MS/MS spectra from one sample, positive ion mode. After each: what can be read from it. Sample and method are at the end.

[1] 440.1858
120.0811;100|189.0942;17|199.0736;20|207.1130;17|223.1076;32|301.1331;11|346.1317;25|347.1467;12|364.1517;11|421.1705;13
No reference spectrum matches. No confident formula. Small ions: 120.0811 C8H10N+. Possible markers: 120.0811 (phenylalanine immonium). It comes off at 2.4 min.

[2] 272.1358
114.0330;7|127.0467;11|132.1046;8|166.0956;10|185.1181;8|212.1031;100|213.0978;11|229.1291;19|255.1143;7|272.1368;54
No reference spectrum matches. No confident formula. Neutral losses: HNCO to 229.1291. It comes off at 2.2 min.

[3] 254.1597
125.0708;4 C6H9N2O+|167.1174;10 C9H15N2O+ (loss of C2H5N3O)|194.1288;4 C10H16N3O+ (loss of CH4N2O)|195.1123;54 C10H15N2O2+ (loss of CH5N3)|196.1156;7|212.1349;3|220.1056;2|228.0307;2|237.1338;3 C11H17N4O2+ (loss of NH3)|254.1590;100 C11H20N5O2+ precursor
[M+H]+ of C11H19N5O2; a weak lead is Verpacamide A, NC(N)=NCCCC1NC(=O)C2CCCN2C1=O or something close to it. Class: Carboxylic acids and derivatives. (p = 0.56). It comes off at 1.9 min.
Ranked candidates for C11H19N5O2 [M+H]+: Verpacamide A, NC(N)=NCCCC1NC(=O)C2CCCN2C1=O, p=56%; other, p=44%

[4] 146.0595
74.9521;2|91.0552;4|117.0556;10|118.0651;53 C8H8N+ (loss of CO)|118.1132;3|121.9648;1|128.0504;2|146.0594;100 C9H8NO+ precursor
Composition C9H8NO+; not identified further. Class: Indoles and derivatives. A better scan would help confirm this. (p = 0.94). It comes off at 2.3 min.

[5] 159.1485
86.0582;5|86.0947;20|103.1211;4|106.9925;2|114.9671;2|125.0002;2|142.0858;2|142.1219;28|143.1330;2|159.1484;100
Composition C8H19N2O+; not identified further. A better scan would help confirm this. It comes off at 0.8 min.

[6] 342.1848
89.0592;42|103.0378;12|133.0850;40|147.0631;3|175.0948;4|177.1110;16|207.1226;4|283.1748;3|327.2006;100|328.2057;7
Reads as magnesium adduct ion (MgC18H28N3S+). (p = 0.64). It comes off at 2.6 min.

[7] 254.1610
125.0712;7 C6H9N2O+|137.0477;5|145.0044;5|167.1174;6 C9H15N2O+ (loss of C2H5N3O)|195.1117;50 C10H15N2O2+ (loss of CH5N3)|196.1166;10|211.9605;4|212.1396;4 C10H18N3O2+ (loss of CH2N2)|213.9233;6|254.1604;100 C11H20N5O2+ precursor
C11H20N5O2+; most likely C11H19N5O2 as [M+H]+. No structure assigned. Class: Carboxylic acids and derivatives. A better scan would help confirm this. (p = 0.90). It comes off at 1.3 min.
Ranked candidates for C11H19N5O2 [M+H]+: Verpacamide A, NC(N)=NCCCC1NC(=O)C2CCCN2C1=O, p=46%; other, p=54%

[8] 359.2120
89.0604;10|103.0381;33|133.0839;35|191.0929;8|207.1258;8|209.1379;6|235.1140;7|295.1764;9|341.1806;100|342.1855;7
Reads as magnesium adduct ion (MgC17H35O4S+). (p = 0.81). It comes off at 2.6 min.

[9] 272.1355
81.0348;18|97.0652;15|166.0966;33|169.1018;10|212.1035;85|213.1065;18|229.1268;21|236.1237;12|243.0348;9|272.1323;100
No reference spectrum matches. No confident formula. Small ions: 166.0966 C8H12N3O+, 97.0652 C6H9O+. It comes off at 2.2 min.

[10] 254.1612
84.9578;5|129.0979;5|137.0465;8|161.1000;5|167.1174;22 C9H15N2O+ (loss of C2H5N3O)|195.1130;77 C10H15N2O2+ (loss of CH5N3)|196.1167;13|231.9288;5|237.0767;5|254.1595;100 C11H20N5O2+ precursor
C11H20N5O2+; most likely C11H19N5O2 as [M+H]+. No structure assigned. Class: Carboxylic acids and derivatives. A better scan would help confirm this. (p = 0.91). It comes off at 1.4 min.
Ranked candidates for C11H19N5O2 [M+H]+: Verpacamide A, NC(N)=NCCCC1NC(=O)C2CCCN2C1=O, p=46%; other, p=54%

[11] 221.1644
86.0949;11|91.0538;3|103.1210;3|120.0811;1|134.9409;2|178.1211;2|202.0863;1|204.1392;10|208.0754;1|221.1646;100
Composition C13H21N2O+; not identified further. A better scan would help confirm this. It comes off at 2.6 min.

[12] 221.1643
86.0956;21 C5H12N+|91.0538;6 C7H7+|120.0790;3|135.0437;1|136.0742;2 C8H10NO+ (loss of C5H11N)|148.0743;3 C9H10NO+ (loss of C4H11N)|174.1073;2|204.1357;12|205.1433;3|221.1645;100 C13H21N2O+ precursor
C13H21N2O+; most likely C13H20N2O as [M+H]+. No structure assigned. A better scan would help confirm this. (p = 0.78). It comes off at 2.6 min.
Ranked candidates for C13H20N2O [M+H]+: prilocaine, CCCNC(C)C(=O)Nc1ccccc1C, p=19%; other, p=81%

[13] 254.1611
125.0709;6 C6H9N2O+|167.1187;8|168.1190;8|183.9150;4|194.1272;10 C10H16N3O+ (loss of CH4N2O)|195.1124;90 C10H15N2O2+ (loss of CH5N3)|196.1175;12|223.9407;4|237.1269;6|254.1590;100 C11H20N5O2+ precursor
[M+H]+ of C11H19N5O2; a weak lead is Verpacamide A, NC(N)=NCCCC1NC(=O)C2CCCN2C1=O or something close to it. Class: Carboxylic acids and derivatives. A better scan would help confirm this. (p = 0.55). It comes off at 1.8 min.
Ranked candidates for C11H19N5O2 [M+H]+: Verpacamide A, NC(N)=NCCCC1NC(=O)C2CCCN2C1=O, p=55%; other, p=45%

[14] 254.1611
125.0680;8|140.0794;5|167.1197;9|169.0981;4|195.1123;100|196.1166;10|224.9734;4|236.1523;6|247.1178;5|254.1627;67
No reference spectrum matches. No confident formula. It comes off at 1.5 min.

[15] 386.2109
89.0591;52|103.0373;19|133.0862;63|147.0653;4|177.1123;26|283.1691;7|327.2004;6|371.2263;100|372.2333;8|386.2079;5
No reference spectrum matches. No confident formula. Small ions: 89.0591 C4H9O2+. Possible markers: 89.0591 (polyethylene glycol unit). It comes off at 2.7 min.

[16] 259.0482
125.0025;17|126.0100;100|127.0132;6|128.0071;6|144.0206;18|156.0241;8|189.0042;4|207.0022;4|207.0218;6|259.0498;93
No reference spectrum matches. Tentative formulas, best first: C9H12N2O5P+ (score 0.09, explains 48%). It comes off at 1.0 min.

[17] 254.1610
125.0705;20 C6H9N2O+|167.1163;9|168.1181;6|185.9265;4|191.0629;13|195.1117;82 C10H15N2O2+ (loss of CH5N3)|196.1106;11|201.9206;4|212.1416;12|254.1608;100 C11H20N5O2+ precursor
[M+H]+ of C11H19N5O2; a weak lead is Verpacamide A, NC(N)=NCCCC1NC(=O)C2CCCN2C1=O or something close to it. A better scan would help confirm this. (p = 0.56). It comes off at 1.7 min.
Ranked candidates for C11H19N5O2 [M+H]+: Verpacamide A, NC(N)=NCCCC1NC(=O)C2CCCN2C1=O, p=56%; other, p=44%

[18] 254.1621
125.0662;10|167.1209;6|169.9355;4|194.1282;8 C10H16N3O+ (loss of CH4N2O)|195.1120;77 C10H15N2O2+ (loss of CH5N3)|196.1161;11|236.9437;3|237.0578;4|237.1352;4 C11H17N4O2+ (loss of NH3)|254.1610;100 C11H20N5O2+ precursor
[M+H]+ of C11H19N5O2; a weak lead is Verpacamide A, NC(N)=NCCCC1NC(=O)C2CCCN2C1=O or something close to it. A better scan would help confirm this. (p = 0.55). It comes off at 1.4 min.
Ranked candidates for C11H19N5O2 [M+H]+: Verpacamide A, NC(N)=NCCCC1NC(=O)C2CCCN2C1=O, p=55%; other, p=45%

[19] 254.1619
122.0978;10|149.0202;5|167.1203;7|193.0941;5|195.1126;93 C10H15N2O2+ (loss of CH5N3)|196.0214;5|196.1147;14|237.0621;6|237.1298;11|254.1612;100 C11H20N5O2+ precursor
[M+H]+ of C11H19N5O2; a weak lead is Verpacamide A, NC(N)=NCCCC1NC(=O)C2CCCN2C1=O or something close to it. Class: Carboxylic acids and derivatives. A better scan would help confirm this. (p = 0.58). It comes off at 1.7 min.
Ranked candidates for C11H19N5O2 [M+H]+: Verpacamide A, NC(N)=NCCCC1NC(=O)C2CCCN2C1=O, p=58%; other, p=42%

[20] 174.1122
109.0997;7|118.0862;98 C5H12NO2+ (loss of C3H4O)|127.0753;7 C7H11O2+ (loss of CH5NO)|128.1068;100 C7H14NO+ (loss of CH2O2)|129.1079;8|131.0012;8|143.9982;8|153.9324;8|156.1042;23|174.1109;54 C8H16NO3+ precursor
C8H16NO3+; most likely C8H15NO3 as [M+H]+. No structure assigned. Class: Carboxylic acids and derivatives. A better scan would help confirm this. (p = 0.92). It comes off at 2.6 min.
Ranked candidates for C8H15NO3 [M+H]+: N-acetyl-l-leucine, CC(=O)NC(CC(C)C)C(=O)O, p=46%; N-Acetyl-allo-isoleucine, CCC(C)C(NC(C)=O)C(=O)O, p=9%; N-acetyl-d-norleucine, CCCCC(NC(C)=O)C(=O)O, p=3%; other, p=42%

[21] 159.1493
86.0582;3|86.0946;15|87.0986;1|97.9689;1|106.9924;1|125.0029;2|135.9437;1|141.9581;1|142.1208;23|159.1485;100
Composition C8H19N2O+; not identified further. A better scan would help confirm this. It comes off at 0.7 min.

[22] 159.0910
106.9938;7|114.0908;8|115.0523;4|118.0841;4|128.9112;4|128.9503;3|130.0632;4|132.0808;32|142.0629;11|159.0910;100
Ion formula probably C10H11N2+. A better scan would help confirm this. It comes off at 2.3 min.

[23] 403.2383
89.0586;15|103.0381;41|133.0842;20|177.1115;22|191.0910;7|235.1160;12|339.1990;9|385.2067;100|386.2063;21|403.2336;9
Reads as magnesium adduct ion (MgC14H36N4O6Na+). (p = 0.73). It comes off at 2.7 min.

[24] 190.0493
142.9971;4|144.0449;13 C9H6NO+ (loss of CH2O2)|144.9868;3|145.0470;4|148.0819;4|152.9494;5|162.0546;56 C9H8NO2+ (loss of CO)|172.0142;3|172.0357;4|190.0503;100 C10H8NO3+ precursor
[M+H]+ of C10H7NO3, probably Kynurenic acid, O=C(O)c1cc(=O)c2ccccc2[nH]1. (p = 0.76). It comes off at 2.4 min.
Ranked candidates for C10H7NO3 [M+H]+: Kynurenic acid, O=C(O)c1cc(=O)c2ccccc2[nH]1, p=76%; 8-hydroxy-2-quinolinecarboxylic acid, O=C(O)c1ccc2cccc(O)c2n1, p=5%; other, p=19%

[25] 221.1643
86.0971;34 C5H12N+|103.1284;7|116.0699;8|137.1093;5|149.1284;4|161.0955;5 C11H13O+ (loss of C2H8N2)|162.9828;6|177.1187;4|204.1380;38 C13H18NO+ (loss of NH3)|221.1641;100 C13H21N2O+ precursor
C13H21N2O+; most likely C13H20N2O as [M+H]+. No structure assigned. (p = 0.80). It comes off at 2.6 min.
Ranked candidates for C13H20N2O [M+H]+: N-(5-aminopentyl)-2-phenylacetamide, NCCCCCNC(=O)Cc1ccccc1 (in silico), p=17%; prilocaine, CCCNC(C)C(=O)Nc1ccccc1C, p=5%; other, p=78%

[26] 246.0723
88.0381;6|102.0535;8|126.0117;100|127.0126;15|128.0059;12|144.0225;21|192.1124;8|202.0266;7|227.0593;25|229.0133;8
Reads as iron adduct ion (FeC10H22OS+). (p = 0.53). It comes off at 0.8 min.

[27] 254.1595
126.0766;4|142.9823;3|167.1175;6 C9H15N2O+ (loss of C2H5N3O)|193.0948;6|194.1254;7|195.1118;81 C10H15N2O2+ (loss of CH5N3)|195.1990;4|196.1158;13|237.0545;3|254.1614;100 C11H20N5O2+ precursor
[M+H]+ of C11H19N5O2; a weak lead is Verpacamide A, NC(N)=NCCCC1NC(=O)C2CCCN2C1=O or something close to it. Class: Carboxylic acids and derivatives. A better scan would help confirm this. (p = 0.55). It comes off at 1.8 min.
Ranked candidates for C11H19N5O2 [M+H]+: Verpacamide A, NC(N)=NCCCC1NC(=O)C2CCCN2C1=O, p=55%; other, p=45%

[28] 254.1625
156.9745;3|167.1134;5|175.0955;3|183.9108;3|195.1129;57 C10H15N2O2+ (loss of CH5N3)|196.1169;13|220.1093;3|237.1256;3|240.9449;3|254.1613;100 C11H20N5O2+ precursor
C11H20N5O2+; most likely C11H19N5O2 as [M+H]+. No structure assigned. A better scan would help confirm this. (p = 0.75). It comes off at 1.8 min.
Ranked candidates for C11H19N5O2 [M+H]+: Verpacamide A, NC(N)=NCCCC1NC(=O)C2CCCN2C1=O, p=47%; other, p=53%

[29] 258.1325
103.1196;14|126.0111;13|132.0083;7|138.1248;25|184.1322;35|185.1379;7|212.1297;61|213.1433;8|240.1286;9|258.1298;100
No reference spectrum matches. No confident formula. Neutral losses: C2H2O3 to 184.1322. It comes off at 2.2 min.

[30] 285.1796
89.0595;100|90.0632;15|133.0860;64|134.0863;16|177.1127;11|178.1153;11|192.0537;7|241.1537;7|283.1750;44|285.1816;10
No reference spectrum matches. No confident formula. Small ions: 89.0595 C4H9O2+. Possible markers: 89.0595 (polyethylene glycol unit). It comes off at 2.5 min.

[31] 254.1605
125.0687;23|136.9165;12|137.0433;10|167.1189;13|194.1183;20|195.1120;79 C10H15N2O2+ (loss of CH5N3)|197.0761;12|234.9472;10|237.1398;8|254.1605;100 C11H20N5O2+ precursor
C11H20N5O2+; most likely C11H19N5O2 as [M+H]+. No structure assigned. Class: Carboxylic acids and derivatives. A better scan would help confirm this. (p = 0.90). It comes off at 1.3 min.
Ranked candidates for C11H19N5O2 [M+H]+: Verpacamide A, NC(N)=NCCCC1NC(=O)C2CCCN2C1=O, p=46%; other, p=54%

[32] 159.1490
86.0599;3 C4H8NO+ (loss of C4H11N)|86.0953;23 C5H12N+ (loss of C3H7NO)|87.0641;1|113.9676;1|114.9691;1|117.9479;1|125.0018;2|128.0599;1|142.1222;18 C8H16NO+ (loss of NH3)|159.1484;100 C8H19N2O+ precursor
Tentatively C3:0 Cadaverine, CCC(=O)NCCCCCN (C8H18N2O, [M+H]+). A better scan would help confirm this. (p = 0.61). It comes off at 0.8 min.
Ranked candidates for C8H18N2O [M+H]+: C3:0 Cadaverine, CCC(=O)NCCCCCN, p=61%; other, p=39%

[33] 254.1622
145.0758;5 C9H9N2+|167.1188;26|194.1300;7|195.0203;4|195.1125;65 C10H15N2O2+ (loss of CH5N3)|196.1175;12|216.9227;4|234.9499;5|237.1335;4 C11H17N4O2+ (loss of NH3)|254.1597;100 C11H20N5O2+ precursor
[M+H]+ of C11H19N5O2; a weak lead is Verpacamide A, NC(N)=NCCCC1NC(=O)C2CCCN2C1=O or something close to it. Class: Carboxylic acids and derivatives. A better scan would help confirm this. (p = 0.53). It comes off at 1.7 min.
Ranked candidates for C11H19N5O2 [M+H]+: Verpacamide A, NC(N)=NCCCC1NC(=O)C2CCCN2C1=O, p=53%; other, p=47%

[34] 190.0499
84.0752;6|103.0921;8|119.0690;5|144.0436;16 C9H6NO+ (loss of CH2O2)|151.1237;6|161.9711;4|162.0544;95 C9H8NO2+ (loss of CO)|163.0575;7|172.0434;5|190.0498;100 C10H8NO3+ precursor
Tentatively Kynurenic acid, O=C(O)c1cc(=O)c2ccccc2[nH]1 (C10H7NO3, [M+H]+). A better scan would help confirm this. (p = 0.54). It comes off at 2.4 min.
Ranked candidates for C10H7NO3 [M+H]+: Kynurenic acid, O=C(O)c1cc(=O)c2ccccc2[nH]1, p=54%; 8-hydroxy-2-quinolinecarboxylic acid, O=C(O)c1ccc2cccc(O)c2n1, p=10%; other, p=36%

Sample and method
Organism: Homo sapiens
Acquired on: maXis
Preparation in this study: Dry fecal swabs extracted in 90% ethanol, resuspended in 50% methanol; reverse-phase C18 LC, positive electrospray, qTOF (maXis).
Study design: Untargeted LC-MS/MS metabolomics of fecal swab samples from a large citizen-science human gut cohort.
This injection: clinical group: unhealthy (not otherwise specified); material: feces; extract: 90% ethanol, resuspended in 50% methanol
Data set: AmericanGut3K dataset
